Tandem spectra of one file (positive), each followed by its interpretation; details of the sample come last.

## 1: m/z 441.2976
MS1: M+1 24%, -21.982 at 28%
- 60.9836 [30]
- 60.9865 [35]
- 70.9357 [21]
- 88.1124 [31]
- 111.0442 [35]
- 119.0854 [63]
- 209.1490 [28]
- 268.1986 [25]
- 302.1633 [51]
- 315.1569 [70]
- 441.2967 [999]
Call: Tentative composition C26H42NaO4+. Retention time: 459 s.

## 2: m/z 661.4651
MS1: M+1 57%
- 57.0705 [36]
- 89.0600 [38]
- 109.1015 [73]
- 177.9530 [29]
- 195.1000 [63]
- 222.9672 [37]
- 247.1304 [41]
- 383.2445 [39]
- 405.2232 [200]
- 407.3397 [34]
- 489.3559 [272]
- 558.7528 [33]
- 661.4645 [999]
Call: Tentative composition C37H66NaO8+. Retention time: 429 s.
Assigned peaks: m/z 661.4645 C37H66NaO8+ (precursor) | m/z 489.3559 C28H50NaO5+ | m/z 407.3397 C22H47O6+ | m/z 383.2445 C21H35O6+ | m/z 247.1304 C13H20NaO3+ | m/z 195.1000 C9H16NaO3+ | m/z 109.1015 C8H13+ | m/z 57.0705 C4H9+

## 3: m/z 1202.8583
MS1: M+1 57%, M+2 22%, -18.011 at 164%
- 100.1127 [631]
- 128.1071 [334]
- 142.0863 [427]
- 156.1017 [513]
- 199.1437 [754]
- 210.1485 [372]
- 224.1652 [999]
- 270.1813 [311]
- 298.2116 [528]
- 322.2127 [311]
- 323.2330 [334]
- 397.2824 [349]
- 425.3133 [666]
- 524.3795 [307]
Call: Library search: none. Formula: undetermined. Small ions: 100.1127 C6H14N+. Retention time: 471 s.

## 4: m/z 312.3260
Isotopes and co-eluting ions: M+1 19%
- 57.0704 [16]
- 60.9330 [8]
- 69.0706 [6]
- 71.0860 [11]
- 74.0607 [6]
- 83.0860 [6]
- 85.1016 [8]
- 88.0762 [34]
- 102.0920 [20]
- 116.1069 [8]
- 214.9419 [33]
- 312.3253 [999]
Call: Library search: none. Formula: undetermined. Small ions: 102.0920 C5H12NO+, 88.0762 C4H10NO+, 85.1016 C6H13+, 83.0860 C6H11+, 74.0607 C3H8NO+, 71.0860 C5H11+, 69.0706 C5H9+, 57.0704 C4H9+. Retention time: 437 s.

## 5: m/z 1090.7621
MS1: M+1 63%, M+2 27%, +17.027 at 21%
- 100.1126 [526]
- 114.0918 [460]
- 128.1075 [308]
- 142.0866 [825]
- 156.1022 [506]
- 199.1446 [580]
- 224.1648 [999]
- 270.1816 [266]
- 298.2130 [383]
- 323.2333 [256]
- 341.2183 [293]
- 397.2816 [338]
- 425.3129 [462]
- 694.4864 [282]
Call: Likely formula C55H99N11O11 ([M+H]+, ion C55H100N11O11+). Retention time: 442 s.
Ranked candidates for C55H99N11O11 [M+H]+: CCC1NC(=O)CN(C)C(=O)C(C(C)C)N(C)C(=O)C(CC(C)C)N(C)C(=O)C(CC(C)C)N(C)C(=O)C(C)NC(=O)C(C)NC(=O)C(CC(C)C)N(C)C(=O)C(C(C)C)NC(=O)C(CC(C)C)N(C)C(=O)CN(C)C1=O (0.17) | something else (0.83)
Assigned peaks: m/z 323.2333 C18H31N2O3+ | m/z 298.2130 C15H28N3O3+ | m/z 270.1816 C13H24N3O3+ | m/z 224.1648 C13H22NO2+ | m/z 199.1446 C10H19N2O2+ | m/z 156.1022 C8H14NO2+ | m/z 142.0866 C7H12NO2+ | m/z 128.1075 C7H14NO+ | m/z 114.0918 C6H12NO+ | m/z 100.1126 C6H14N+

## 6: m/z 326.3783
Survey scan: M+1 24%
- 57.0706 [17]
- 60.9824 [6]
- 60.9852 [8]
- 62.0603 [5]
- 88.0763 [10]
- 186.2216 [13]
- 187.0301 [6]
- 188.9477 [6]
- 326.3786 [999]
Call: Ion formula C22H48N+; adduct and structure open. A better scan would help confirm this. Retention time: 452 s.

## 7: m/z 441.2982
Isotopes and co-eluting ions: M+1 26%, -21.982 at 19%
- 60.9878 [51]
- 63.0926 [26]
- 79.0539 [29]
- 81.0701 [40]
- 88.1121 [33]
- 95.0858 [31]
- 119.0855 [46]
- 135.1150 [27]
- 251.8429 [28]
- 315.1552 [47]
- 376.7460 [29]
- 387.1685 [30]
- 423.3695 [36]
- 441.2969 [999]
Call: Ion formula C26H42NaO4+; adduct and structure open. A better scan would help confirm this. Retention time: 470 s.

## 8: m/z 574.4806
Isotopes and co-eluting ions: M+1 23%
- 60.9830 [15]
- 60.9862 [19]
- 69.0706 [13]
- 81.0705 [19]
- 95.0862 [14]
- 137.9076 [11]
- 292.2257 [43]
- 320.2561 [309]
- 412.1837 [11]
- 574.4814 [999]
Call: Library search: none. Candidate ion formulas, none certain: C34H65NNaO4+ (score 0.09, explains 67%). Small ions: 81.0705 C6H9+. Retention time: 460 s.

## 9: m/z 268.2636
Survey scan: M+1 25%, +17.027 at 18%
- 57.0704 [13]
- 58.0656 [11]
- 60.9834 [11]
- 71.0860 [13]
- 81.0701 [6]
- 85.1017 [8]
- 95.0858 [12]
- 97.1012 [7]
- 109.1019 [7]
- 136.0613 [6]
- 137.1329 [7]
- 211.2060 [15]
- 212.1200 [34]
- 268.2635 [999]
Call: Ion formula C17H34NO+; adduct and structure open. Retention time: 429 s.
Assigned peaks: m/z 268.2635 C17H34NO+ (precursor) | m/z 211.2060 C14H27O+ (C3H7N lost) | m/z 137.1329 C10H17+ | m/z 109.1019 C8H13+ | m/z 97.1012 C7H13+ | m/z 95.0858 C7H11+ | m/z 85.1017 C6H13+ | m/z 81.0701 C6H9+ | m/z 71.0860 C5H11+ | m/z 58.0656 C3H8N+ | m/z 57.0704 C4H9+

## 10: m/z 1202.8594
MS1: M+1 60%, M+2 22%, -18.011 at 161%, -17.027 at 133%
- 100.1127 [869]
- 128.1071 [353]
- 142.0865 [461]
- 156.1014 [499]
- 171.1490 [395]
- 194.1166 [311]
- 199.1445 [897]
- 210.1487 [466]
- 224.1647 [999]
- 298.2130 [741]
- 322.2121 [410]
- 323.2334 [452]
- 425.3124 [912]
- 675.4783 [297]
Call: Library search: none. Formula: undetermined. Small ions: 142.0865 C7H12NO2+, 100.1127 C6H14N+. Retention time: 441 s.

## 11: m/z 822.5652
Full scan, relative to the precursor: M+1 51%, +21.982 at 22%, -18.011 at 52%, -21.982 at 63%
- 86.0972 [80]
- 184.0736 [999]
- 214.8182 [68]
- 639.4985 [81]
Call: Likely formula C46H80NO9P ([M+H]+, ion C46H81NO9P+). Class: Glycerophospholipids. Retention time: 438 s.
Assigned peaks: m/z 184.0736 C5H15NO4P+ | m/z 86.0972 C5H12N+

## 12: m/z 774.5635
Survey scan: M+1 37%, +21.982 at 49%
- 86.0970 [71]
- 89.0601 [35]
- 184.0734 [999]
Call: Likely the lipid PC 34:2;O (C42H80NO9P, [M+H]+). Retention time: 462 s.
Assigned peaks: m/z 184.0734 C5H15NO4P+ | m/z 86.0970 C5H12N+

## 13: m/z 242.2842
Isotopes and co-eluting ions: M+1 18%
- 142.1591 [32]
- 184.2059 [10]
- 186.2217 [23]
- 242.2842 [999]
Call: Likely Tetrabutylammonium, CCCC[N+](CCCC)(CCCC)CCCC or a close isomer (C16H36N, [M]+). Class: Organonitrogen compounds. Retention time: 435 s.
Ranked candidates for C16H36N [M]+: Tetrabutylammonium, CCCC[N+](CCCC)(CCCC)CCCC (0.48) | something else (0.52)
Assigned peaks: m/z 242.2842 C16H36N+ (precursor) | m/z 186.2217 C12H28N+ (C4H8 lost) | m/z 184.2059 C12H26N+ (C4H10 lost) | m/z 142.1591 C9H20N+

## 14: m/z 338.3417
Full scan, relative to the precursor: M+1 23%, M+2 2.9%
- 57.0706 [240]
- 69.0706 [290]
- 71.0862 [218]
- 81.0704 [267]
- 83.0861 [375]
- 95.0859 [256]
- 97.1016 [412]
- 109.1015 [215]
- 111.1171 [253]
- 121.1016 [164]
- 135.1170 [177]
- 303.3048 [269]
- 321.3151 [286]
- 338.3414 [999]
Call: Likely formula C22H43NO ([M+H]+, ion C22H44NO+). Class: Fatty Acyls. Retention time: 469 s.
Assigned peaks: m/z 338.3414 C22H44NO+ (precursor) | m/z 321.3151 C22H41O+ (NH3 lost) | m/z 303.3048 C22H39+ (H2O + NH3 lost) | m/z 135.1170 C10H15+ | m/z 121.1016 C9H13+ | m/z 111.1171 C8H15+ | m/z 109.1015 C8H13+ | m/z 97.1016 C7H13+ | m/z 95.0859 C7H11+ | m/z 83.0861 C6H11+ | m/z 81.0704 C6H9+ | m/z 71.0862 C5H11+ | m/z 69.0706 C5H9+ | m/z 57.0706 C4H9+

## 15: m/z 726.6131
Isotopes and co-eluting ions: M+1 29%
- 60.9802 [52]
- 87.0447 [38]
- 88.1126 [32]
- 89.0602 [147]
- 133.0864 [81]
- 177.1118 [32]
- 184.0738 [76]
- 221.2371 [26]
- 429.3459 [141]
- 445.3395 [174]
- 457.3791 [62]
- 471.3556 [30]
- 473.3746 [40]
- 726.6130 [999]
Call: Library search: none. Formula: undetermined. Small ions: 133.0864 C6H13O3+, 89.0602 C4H9O2+, 88.1126 C5H14N+, 87.0447 C4H7O2+. Commonly read as 133.0864 (polyethylene glycol unit), 89.0602 (polyethylene glycol unit), though other structures fit. Retention time: 438 s.

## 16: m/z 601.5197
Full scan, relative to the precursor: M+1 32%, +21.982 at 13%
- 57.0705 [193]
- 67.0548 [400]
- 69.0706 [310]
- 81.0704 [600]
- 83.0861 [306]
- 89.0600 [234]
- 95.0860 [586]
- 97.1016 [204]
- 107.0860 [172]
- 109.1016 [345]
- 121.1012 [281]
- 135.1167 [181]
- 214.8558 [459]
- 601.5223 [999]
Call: Tentative composition C39H69O4+. Retention time: 432 s.
Assigned peaks: m/z 601.5223 C39H69O4+ (precursor) | m/z 135.1167 C10H15+ | m/z 121.1012 C9H13+ | m/z 109.1016 C8H13+ | m/z 107.0860 C8H11+ | m/z 97.1016 C7H13+ | m/z 95.0860 C7H11+ | m/z 83.0861 C6H11+ | m/z 81.0704 C6H9+ | m/z 69.0706 C5H9+ | m/z 67.0548 C5H7+ | m/z 57.0705 C4H9+

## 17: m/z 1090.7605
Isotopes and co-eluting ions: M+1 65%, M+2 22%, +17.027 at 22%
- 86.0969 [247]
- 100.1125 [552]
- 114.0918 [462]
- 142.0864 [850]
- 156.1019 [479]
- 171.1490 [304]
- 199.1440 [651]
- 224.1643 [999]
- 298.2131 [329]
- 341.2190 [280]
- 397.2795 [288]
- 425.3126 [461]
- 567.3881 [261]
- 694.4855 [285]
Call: Likely formula C55H99N11O11 ([M+H]+, ion C55H100N11O11+). Retention time: 464 s.
Ranked candidates for C55H99N11O11 [M+H]+: CCC1NC(=O)CN(C)C(=O)C(C(C)C)N(C)C(=O)C(CC(C)C)N(C)C(=O)C(CC(C)C)N(C)C(=O)C(C)NC(=O)C(C)NC(=O)C(CC(C)C)N(C)C(=O)C(C(C)C)NC(=O)C(CC(C)C)N(C)C(=O)CN(C)C1=O (0.17) | something else (0.83)
Assigned peaks: m/z 298.2131 C15H28N3O3+ | m/z 224.1643 C11H20N4O+• | m/z 199.1440 C10H19N2O2+ | m/z 171.1490 C9H19N2O+ | m/z 156.1019 C8H14NO2+ | m/z 142.0864 C7H12NO2+ | m/z 114.0918 C6H12NO+ | m/z 100.1125 C6H14N+ | m/z 86.0969 C5H12N+

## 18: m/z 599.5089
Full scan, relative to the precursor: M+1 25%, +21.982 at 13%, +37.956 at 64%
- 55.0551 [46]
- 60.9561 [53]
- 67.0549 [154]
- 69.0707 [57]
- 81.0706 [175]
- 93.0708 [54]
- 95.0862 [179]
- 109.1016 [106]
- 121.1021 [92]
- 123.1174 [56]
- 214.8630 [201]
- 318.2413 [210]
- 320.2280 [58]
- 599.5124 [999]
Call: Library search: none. Formula: undetermined. Small ions: 123.1174 C9H15+, 121.1021 C9H13+, 109.1016 C8H13+, 95.0862 C7H11+, 93.0708 C7H9+, 81.0706 C6H9+, 69.0707 C5H9+, 67.0549 C5H7+, 55.0551 C4H7+. Retention time: 442 s.

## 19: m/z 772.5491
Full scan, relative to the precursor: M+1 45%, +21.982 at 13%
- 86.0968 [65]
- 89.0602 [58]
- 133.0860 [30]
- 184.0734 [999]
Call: Likely the lipid PC 34:3;O (C42H78NO9P, [M+H]+). Retention time: 441 s.
Assigned peaks: m/z 184.0734 C5H15NO4P+ | m/z 86.0968 C5H12N+

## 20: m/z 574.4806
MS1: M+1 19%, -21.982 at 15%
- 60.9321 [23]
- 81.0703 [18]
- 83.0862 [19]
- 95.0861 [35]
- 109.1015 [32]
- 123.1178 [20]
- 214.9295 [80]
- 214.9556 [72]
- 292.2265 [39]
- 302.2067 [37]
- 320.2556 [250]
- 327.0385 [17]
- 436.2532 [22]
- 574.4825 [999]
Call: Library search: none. Formula: undetermined. Small ions: 123.1178 C9H15+, 109.1015 C8H13+, 95.0861 C7H11+, 83.0862 C6H11+, 81.0703 C6H9+. Retention time: 448 s.

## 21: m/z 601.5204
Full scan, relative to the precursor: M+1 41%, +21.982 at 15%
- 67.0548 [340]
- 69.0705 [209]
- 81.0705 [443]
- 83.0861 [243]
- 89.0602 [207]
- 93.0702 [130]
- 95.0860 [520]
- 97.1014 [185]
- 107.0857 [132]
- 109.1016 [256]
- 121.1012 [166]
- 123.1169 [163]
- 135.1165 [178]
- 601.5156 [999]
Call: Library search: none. Formula: undetermined. Small ions: 123.1169 C9H15+, 121.1012 C9H13+, 109.1016 C8H13+, 107.0857 C8H11+, 97.1014 C7H13+, 95.0860 C7H11+, 93.0702 C7H9+, 89.0602 C4H9O2+, 83.0861 C6H11+, 81.0705 C6H9+, 69.0705 C5H9+, 67.0548 C5H7+. Commonly read as 89.0602 (polyethylene glycol unit), though other structures fit. Retention time: 457 s.

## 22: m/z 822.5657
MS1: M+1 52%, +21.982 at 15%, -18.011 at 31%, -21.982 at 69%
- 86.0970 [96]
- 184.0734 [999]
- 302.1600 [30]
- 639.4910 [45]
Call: Likely formula C46H80NO9P ([M+H]+, ion C46H81NO9P+). Class: Glycerophospholipids. Retention time: 426 s.
Assigned peaks: m/z 639.4910 C41H68O3P+ | m/z 184.0734 C5H15NO4P+ | m/z 86.0970 C5H12N+

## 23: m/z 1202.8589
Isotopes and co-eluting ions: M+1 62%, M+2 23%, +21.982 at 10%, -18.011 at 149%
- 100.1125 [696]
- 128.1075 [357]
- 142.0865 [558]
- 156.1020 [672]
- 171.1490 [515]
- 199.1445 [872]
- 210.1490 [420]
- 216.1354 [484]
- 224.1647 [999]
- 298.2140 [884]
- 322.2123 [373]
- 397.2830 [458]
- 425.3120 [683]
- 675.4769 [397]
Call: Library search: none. Formula: undetermined. Small ions: 128.1075 C7H14NO+, 100.1125 C6H14N+. Retention time: 428 s.

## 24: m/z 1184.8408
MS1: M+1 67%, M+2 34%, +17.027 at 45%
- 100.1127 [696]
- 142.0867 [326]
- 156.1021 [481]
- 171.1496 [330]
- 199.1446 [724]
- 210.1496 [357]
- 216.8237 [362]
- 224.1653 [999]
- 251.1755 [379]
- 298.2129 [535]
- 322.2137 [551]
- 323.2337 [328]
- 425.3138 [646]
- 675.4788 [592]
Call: [M+H]+ of C62H109N11O11; a weak lead is CC=CCC(C)C=C1C(=O)NC(CC)C(=O)N(C)CC(=O)N(C)C(CC(C)C)C(=O)NC(C(C)C)C(=O)N(C)C(CC(C)C)C(=O)NC(C)C(=O)NC(C)C(=O)N(C)C(CC(C)C)C(=O)N(C)C(CC(C)C)C(=O)N(C)C(C(C)C)C(=O)N1C or something close to it. Retention time: 452 s.
Ranked candidates: CC=CCC(C)C=C1C(=O)NC(CC)C(=O)N(C)CC(=O)N(C)C(CC(C)C)C(=O)NC(C(C)C)C(=O)N(C)C(CC(C)C)C(=O)NC(C)C(=O)NC(C)C(=O)N(C)C(CC(C)C)C(=O)N(C)C(CC(C)C)C(=O)N(C)C(C(C)C)C(=O)N1C as [M+H]+ (0.21) | CC=CCC(C)C1CC(C)C2C(=O)N(C)C1C(=O)NC(CC)C(=O)N(C)CC(=O)N(C)C(CC(C)C)C(=O)NC(C(C)C)C(=O)N(C)C(CC(C)C)C(=O)NC(C)C(=O)NC(C)C(=O)N(C)C(CC(C)C)C(=O)N(C)C(CC(C)C)C(=O)N2C as [M+H]+ (0.05) | Isocyclosporin A, CC=CCC(C)C1OC(=O)C(C(C)C)N(C)C(=O)C(CC(C)C)N(C)C(=O)C(CC(C)C)N(C)C(=O)C(C)NC(=O)C(C)NC(=O)C(CC(C)C)N(C)C(=O)C(C(C)C)NC(=O)C(CC(C)C)N(C)C(=O)CN(C)C(=O)C(CC)NC(=O)C1NC as [M+H-H2O]+ (0.03) | something else (0.71)
Assigned peaks: m/z 323.2337 C18H31N2O3+ | m/z 322.2137 C17H28N3O3+ | m/z 298.2129 C15H28N3O3+ | m/z 251.1755 C14H23N2O2+ | m/z 224.1653 C13H22NO2+ | m/z 210.1496 C12H20NO2+ | m/z 199.1446 C10H19N2O2+ | m/z 171.1496 C9H19N2O+ | m/z 156.1021 C8H14NO2+ | m/z 142.0867 C7H12NO2+ | m/z 100.1127 C6H14N+

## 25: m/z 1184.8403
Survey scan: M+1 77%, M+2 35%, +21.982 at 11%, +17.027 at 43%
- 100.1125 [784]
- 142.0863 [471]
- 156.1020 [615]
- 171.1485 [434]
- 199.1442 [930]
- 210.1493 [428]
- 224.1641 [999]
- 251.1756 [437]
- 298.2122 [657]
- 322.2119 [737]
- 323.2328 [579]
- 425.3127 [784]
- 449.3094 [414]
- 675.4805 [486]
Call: [M+H]+ of C62H109N11O11; a weak lead is CC=CCC(C)C=C1C(=O)NC(CC)C(=O)N(C)CC(=O)N(C)C(CC(C)C)C(=O)NC(C(C)C)C(=O)N(C)C(CC(C)C)C(=O)NC(C)C(=O)NC(C)C(=O)N(C)C(CC(C)C)C(=O)N(C)C(CC(C)C)C(=O)N(C)C(C(C)C)C(=O)N1C or something close to it. Retention time: 463 s.
Ranked candidates: CC=CCC(C)C=C1C(=O)NC(CC)C(=O)N(C)CC(=O)N(C)C(CC(C)C)C(=O)NC(C(C)C)C(=O)N(C)C(CC(C)C)C(=O)NC(C)C(=O)NC(C)C(=O)N(C)C(CC(C)C)C(=O)N(C)C(CC(C)C)C(=O)N(C)C(C(C)C)C(=O)N1C as [M+H]+ (0.21) | CC=CCC(C)C1CC(C)C2C(=O)N(C)C1C(=O)NC(CC)C(=O)N(C)CC(=O)N(C)C(CC(C)C)C(=O)NC(C(C)C)C(=O)N(C)C(CC(C)C)C(=O)NC(C)C(=O)NC(C)C(=O)N(C)C(CC(C)C)C(=O)N(C)C(CC(C)C)C(=O)N2C as [M+H]+ (0.05) | Isocyclosporin A, CC=CCC(C)C1OC(=O)C(C(C)C)N(C)C(=O)C(CC(C)C)N(C)C(=O)C(CC(C)C)N(C)C(=O)C(C)NC(=O)C(C)NC(=O)C(CC(C)C)N(C)C(=O)C(C(C)C)NC(=O)C(CC(C)C)N(C)C(=O)CN(C)C(=O)C(CC)NC(=O)C1NC as [M+H-H2O]+ (0.03) | something else (0.71)
Assigned peaks: m/z 322.2119 C13H24N9O+ | m/z 251.1756 C14H23N2O2+ | m/z 224.1641 C11H20N4O+• | m/z 210.1493 C12H20NO2+ | m/z 199.1442 C10H19N2O2+ | m/z 156.1020 C8H14NO2+ | m/z 142.0863 C7H12NO2+ | m/z 100.1125 C6H14N+

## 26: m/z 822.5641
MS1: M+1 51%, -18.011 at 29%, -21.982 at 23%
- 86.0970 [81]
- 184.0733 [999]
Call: Likely formula C46H80NO9P ([M+H]+, ion C46H81NO9P+). Class: Glycerophospholipids. Retention time: 460 s.
Assigned peaks: m/z 184.0733 C5H15NO4P+ | m/z 86.0970 C5H12N+

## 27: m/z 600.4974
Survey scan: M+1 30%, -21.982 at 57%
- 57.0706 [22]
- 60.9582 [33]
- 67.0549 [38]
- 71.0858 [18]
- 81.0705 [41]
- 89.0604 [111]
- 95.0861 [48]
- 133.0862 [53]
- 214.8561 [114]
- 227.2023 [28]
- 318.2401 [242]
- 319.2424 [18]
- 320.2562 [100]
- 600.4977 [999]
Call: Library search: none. Formula: undetermined. Small ions: 133.0862 C6H13O3+, 95.0861 C7H11+, 89.0604 C4H9O2+, 81.0705 C6H9+, 71.0858 C5H11+, 67.0549 C5H7+, 57.0706 C4H9+. Commonly read as 133.0862 (polyethylene glycol unit), 89.0604 (polyethylene glycol unit), though other structures fit. Retention time: 468 s.

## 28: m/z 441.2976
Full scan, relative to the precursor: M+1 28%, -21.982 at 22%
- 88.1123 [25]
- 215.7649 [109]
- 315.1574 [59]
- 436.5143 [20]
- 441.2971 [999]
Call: Ion formula C26H42NaO4+; adduct and structure open. Retention time: 432 s.

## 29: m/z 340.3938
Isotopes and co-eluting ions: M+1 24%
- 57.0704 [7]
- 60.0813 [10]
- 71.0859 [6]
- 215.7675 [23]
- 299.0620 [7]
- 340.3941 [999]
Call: Tentative composition C23H50N+. Retention time: 457 s.

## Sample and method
Species: Mus musculus
Instrument: Thermo Q Exactive HF-X Orbitrap
Preparation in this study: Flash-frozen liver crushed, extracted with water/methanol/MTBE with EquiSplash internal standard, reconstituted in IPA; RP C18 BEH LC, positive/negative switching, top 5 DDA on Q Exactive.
Extract: water/methanol/MTBE liquid-liquid partition
Genotype: p53 K316P mutant
Method: reversed phase C18 lipidomics, positive/negative switching
Strain: C57BL/6J
Material: liver
Title: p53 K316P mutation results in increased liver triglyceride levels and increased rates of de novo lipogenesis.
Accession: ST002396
